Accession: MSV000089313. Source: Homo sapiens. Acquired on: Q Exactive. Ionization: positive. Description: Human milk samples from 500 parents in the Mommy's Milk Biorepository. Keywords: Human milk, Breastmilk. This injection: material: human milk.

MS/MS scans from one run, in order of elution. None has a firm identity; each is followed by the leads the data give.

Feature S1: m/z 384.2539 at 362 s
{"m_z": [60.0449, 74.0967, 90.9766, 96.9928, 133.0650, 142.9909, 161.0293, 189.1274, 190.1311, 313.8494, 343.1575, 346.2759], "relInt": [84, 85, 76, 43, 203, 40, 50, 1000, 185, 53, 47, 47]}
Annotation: Ion C24H34NO3+, likely [M+NH4]+ of C24H30O3; structure open.

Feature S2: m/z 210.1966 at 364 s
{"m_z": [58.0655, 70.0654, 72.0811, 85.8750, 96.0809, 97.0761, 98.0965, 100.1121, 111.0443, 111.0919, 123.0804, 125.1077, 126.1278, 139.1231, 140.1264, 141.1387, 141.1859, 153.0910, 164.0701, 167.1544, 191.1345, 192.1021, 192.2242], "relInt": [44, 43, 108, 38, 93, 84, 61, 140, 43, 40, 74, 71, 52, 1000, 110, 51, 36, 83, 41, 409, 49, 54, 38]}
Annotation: Tentative composition C12H24N3+.

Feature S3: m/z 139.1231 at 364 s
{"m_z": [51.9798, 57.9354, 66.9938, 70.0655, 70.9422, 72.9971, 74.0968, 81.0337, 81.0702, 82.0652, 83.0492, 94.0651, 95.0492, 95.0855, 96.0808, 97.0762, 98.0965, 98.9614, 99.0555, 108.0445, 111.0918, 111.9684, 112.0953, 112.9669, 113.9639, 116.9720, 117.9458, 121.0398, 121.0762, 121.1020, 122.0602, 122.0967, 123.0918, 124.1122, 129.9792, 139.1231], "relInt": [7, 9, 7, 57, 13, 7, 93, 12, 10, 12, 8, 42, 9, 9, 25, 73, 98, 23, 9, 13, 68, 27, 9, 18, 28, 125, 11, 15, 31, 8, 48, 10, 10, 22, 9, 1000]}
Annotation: Losses from the precursor: C2H4 to 111.0918, C3H6 to 97.0762, C2H7N to 94.0651. Tentative composition C8H15N2+.

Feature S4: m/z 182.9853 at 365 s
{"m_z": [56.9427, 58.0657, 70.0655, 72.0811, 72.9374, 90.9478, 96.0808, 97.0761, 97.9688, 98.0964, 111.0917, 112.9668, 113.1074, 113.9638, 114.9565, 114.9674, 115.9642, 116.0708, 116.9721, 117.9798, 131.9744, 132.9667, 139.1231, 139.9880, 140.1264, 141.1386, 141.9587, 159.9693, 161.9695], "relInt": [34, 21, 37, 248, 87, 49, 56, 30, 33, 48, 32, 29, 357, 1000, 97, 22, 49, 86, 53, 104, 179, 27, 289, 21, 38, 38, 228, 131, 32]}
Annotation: Reads as inorganic or metal-containing ion.

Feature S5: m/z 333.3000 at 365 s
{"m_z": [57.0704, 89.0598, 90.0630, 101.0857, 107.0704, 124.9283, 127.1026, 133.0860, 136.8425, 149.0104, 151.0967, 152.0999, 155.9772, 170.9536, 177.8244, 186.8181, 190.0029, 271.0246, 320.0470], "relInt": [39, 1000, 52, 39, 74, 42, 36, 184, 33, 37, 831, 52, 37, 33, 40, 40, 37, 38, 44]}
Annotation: Tentatively 2-[2-(2-tridecoxyethoxy)ethoxy]ethanol, CCCCCCCCCCCCCOCCOCCOCCO or a related isomer (C19H40O4, [M+H]+).
Candidates for C19H40O4 [M+H]+, with the chance of each: 2-[2-(2-tridecoxyethoxy)ethoxy]ethanol, CCCCCCCCCCCCCOCCOCCOCCO, p=0.69; not listed, p=0.31

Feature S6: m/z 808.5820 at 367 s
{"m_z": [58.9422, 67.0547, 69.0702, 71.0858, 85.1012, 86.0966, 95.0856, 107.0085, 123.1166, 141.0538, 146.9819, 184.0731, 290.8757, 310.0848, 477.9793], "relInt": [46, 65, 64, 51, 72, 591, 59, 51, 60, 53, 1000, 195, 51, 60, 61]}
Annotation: Ion C44H84NNaO8P+, likely [M+Na]+ of C44H84NO8P; structure open.

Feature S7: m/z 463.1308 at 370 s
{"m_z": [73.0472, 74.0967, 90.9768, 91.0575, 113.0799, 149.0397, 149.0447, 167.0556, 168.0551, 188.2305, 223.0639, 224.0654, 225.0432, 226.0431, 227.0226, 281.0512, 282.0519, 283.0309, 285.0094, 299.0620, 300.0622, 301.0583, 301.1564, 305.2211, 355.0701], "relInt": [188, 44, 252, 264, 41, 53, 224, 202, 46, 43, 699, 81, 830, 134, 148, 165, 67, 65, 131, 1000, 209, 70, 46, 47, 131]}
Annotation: Fragments with one fitting formula: 149.0447 C5H9O5+. No confident formula. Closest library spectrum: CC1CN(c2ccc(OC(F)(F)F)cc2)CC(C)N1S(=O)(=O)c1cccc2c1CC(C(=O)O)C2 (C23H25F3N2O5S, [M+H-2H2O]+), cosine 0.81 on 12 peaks; too weak to name it.

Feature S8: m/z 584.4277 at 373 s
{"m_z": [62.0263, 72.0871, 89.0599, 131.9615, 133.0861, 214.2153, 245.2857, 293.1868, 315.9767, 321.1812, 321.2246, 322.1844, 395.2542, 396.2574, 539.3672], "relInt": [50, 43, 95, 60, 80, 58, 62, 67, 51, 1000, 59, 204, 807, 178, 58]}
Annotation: Fragments with one fitting formula: 133.0861 C6H13O3+, 89.0599 C4H9O2+. No confident formula. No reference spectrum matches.

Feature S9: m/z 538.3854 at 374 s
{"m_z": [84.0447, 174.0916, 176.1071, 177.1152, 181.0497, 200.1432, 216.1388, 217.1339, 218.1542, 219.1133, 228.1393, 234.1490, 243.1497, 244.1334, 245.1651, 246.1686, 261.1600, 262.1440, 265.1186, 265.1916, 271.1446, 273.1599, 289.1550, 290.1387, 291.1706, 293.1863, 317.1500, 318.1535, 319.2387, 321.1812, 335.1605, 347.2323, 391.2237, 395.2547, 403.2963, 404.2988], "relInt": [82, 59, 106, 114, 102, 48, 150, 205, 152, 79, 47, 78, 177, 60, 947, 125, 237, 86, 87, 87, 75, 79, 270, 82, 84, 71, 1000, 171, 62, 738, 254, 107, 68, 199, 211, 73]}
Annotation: Fragments with one fitting formula: 84.0447 C4H6NO+. Ranked ion formulas (unconfirmed): C29H52N3O6+ (76% of fragment height). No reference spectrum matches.

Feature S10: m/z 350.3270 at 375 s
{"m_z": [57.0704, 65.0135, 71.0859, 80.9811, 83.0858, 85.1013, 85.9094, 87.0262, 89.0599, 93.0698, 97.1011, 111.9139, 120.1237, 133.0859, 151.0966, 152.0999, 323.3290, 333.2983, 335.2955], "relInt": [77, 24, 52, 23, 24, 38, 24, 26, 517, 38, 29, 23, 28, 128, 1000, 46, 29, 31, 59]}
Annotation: Tentatively 2-[2-(2-tridecoxyethoxy)ethoxy]ethanol, CCCCCCCCCCCCCOCCOCCOCCO or a related isomer (C19H40O4, [M+NH4]+).
Candidates for C19H40O4 [M+NH4]+, with the chance of each: 2-[2-(2-tridecoxyethoxy)ethoxy]ethanol, CCCCCCCCCCCCCOCCOCCOCCO, p=0.56; 2-[2-[2-(11-methyldodecoxy)ethoxy]ethoxy]ethanol, CC(C)CCCCCCCCCCOCCOCCOCCO, p=0.07; not listed, p=0.37

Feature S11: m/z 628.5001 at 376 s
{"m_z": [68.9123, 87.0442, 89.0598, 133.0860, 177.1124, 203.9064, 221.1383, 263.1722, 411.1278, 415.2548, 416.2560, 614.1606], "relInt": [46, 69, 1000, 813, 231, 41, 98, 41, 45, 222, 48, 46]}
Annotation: Tentatively CCCCCCCCCCCCCCOCCOCCOCCOCCOCCOCCOCCOCCOCCO or a related isomer (C32H66O10, [M+NH4]+). Likely class: Organooxygen compounds.
Candidates for C32H66O10 [M+NH4]+, with the chance of each: CCCCCCCCCCCCCCOCCOCCOCCOCCOCCOCCOCCOCCOCCO, p=0.65; not listed, p=0.35

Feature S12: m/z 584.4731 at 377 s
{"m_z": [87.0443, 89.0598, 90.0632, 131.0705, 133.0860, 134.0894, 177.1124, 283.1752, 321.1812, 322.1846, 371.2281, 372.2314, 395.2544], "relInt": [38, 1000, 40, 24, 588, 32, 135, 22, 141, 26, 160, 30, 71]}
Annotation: Tentatively CCCCCCCCCCCCCCOCCOCCOCCOCCOCCOCCOCCOCCO or a related isomer (C30H62O9, [M+NH4]+).
Candidates for C30H62O9 [M+NH4]+, with the chance of each: CCCCCCCCCCCCCCOCCOCCOCCOCCOCCOCCOCCOCCO, p=0.59; not listed, p=0.41

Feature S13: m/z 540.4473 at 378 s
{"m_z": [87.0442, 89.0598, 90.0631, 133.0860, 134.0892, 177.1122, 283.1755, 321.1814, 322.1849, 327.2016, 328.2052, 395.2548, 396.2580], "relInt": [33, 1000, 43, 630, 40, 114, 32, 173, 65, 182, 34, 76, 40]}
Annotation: Tentatively CCCCCCCCCCCCCCOCCOCCOCCOCCOCCOCCOCCO or a related isomer (C28H58O8, [M+NH4]+).
Candidates for C28H58O8 [M+NH4]+, with the chance of each: CCCCCCCCCCCCCCOCCOCCOCCOCCOCCOCCOCCO, p=0.58; not listed, p=0.42

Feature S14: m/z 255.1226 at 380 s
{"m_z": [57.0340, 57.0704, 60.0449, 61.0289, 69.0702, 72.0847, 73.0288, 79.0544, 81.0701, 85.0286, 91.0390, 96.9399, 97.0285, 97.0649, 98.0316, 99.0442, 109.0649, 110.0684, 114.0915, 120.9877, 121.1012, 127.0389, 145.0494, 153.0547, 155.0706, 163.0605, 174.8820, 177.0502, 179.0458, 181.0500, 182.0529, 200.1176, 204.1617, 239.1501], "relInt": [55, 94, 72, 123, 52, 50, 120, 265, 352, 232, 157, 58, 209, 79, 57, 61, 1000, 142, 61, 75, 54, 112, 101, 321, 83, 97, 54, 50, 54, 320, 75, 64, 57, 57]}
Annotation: Losses from the precursor: C6H10O4 to 109.0649. Tentative composition C13H19O5+.
Candidates for C13H18O5 [M+H]+, with the chance of each: diethyl 4-methyl-6-oxocyclohex-4-ene-1,3-dicarboxylate, CCOC(=O)C1CC(C(=O)OCC)C(C)=CC1=O, p=0.14; diethyl 2-oxabicyclo[2.2.2]oct-5-ene-3,3-dicarboxylate, CCOC(=O)C1(C(=O)OCC)OC2C=CC1CC2, p=0.04; C=CCOC(=O)C1(CCOC(C)=O)CCCC1=O, p=0.04; not listed, p=0.78

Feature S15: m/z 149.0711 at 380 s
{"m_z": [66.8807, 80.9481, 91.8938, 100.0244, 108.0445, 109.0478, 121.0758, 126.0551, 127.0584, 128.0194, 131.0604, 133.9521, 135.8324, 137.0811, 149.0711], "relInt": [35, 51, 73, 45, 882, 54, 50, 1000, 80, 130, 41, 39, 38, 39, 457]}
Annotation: Ion formula C8H9N2O+; adduct and structure open.

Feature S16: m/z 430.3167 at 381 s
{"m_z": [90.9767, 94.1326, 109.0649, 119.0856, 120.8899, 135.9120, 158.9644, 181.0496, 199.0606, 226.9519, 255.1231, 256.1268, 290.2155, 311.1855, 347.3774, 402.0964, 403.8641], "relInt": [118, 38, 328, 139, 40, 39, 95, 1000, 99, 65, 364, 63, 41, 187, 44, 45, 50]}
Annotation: Fragments with one fitting formula: 119.0856 C9H11+, 109.0649 C7H9O+. No confident formula. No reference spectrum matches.
